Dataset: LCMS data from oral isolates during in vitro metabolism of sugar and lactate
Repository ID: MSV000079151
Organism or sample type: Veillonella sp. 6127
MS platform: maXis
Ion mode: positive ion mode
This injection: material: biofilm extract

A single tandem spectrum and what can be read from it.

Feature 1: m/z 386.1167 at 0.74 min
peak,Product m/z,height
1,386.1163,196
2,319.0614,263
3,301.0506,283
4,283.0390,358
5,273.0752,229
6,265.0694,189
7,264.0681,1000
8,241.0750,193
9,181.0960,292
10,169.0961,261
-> Formula candidates: C19H20N3O4S+ (score 0.25, explains 81%). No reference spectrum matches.
